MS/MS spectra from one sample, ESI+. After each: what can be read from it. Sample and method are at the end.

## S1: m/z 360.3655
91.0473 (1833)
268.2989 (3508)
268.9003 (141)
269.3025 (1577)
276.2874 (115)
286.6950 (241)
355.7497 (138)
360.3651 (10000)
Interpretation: [M]+ of C25H46N; a weak lead is Cetalkonium, CCCCCCCCCCCCCCCC[N+](C)(C)Cc1ccccc1 or something close to it. A better scan would help confirm this. Confidence 0.58. Eluted at 471 s. CE 15.
Chance of each structure: Cetalkonium, CCCCCCCCCCCCCCCC[N+](C)(C)Cc1ccccc1 as [M]+ 0.58 | N-benzyloctadecan-1-amine, CCCCCCCCCCCCCCCCCCNCc1ccccc1 as [M+H]+ 0.04 | not listed 0.38
Annotated peaks: 360.3651 = precursor | 268.2989 = C18H38N+ (loss of C7H8)

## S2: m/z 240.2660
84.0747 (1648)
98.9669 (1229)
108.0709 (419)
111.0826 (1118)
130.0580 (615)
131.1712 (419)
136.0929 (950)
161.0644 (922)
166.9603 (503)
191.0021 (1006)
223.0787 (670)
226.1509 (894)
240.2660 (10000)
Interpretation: The ion is C16H34N+. Possibly formed in the source. Eluted at 470 s. CE 15.

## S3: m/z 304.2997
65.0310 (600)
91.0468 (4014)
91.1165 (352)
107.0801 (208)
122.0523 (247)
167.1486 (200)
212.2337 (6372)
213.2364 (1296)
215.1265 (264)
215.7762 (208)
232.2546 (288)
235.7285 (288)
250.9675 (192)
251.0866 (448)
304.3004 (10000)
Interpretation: The ion is C21H38N+. A better scan would help confirm this. Some main peaks are unassigned, so the spectrum may be mixed. Eluted at 470 s. CE 15.

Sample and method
Acquired on: Waters SYNAPT G2-S
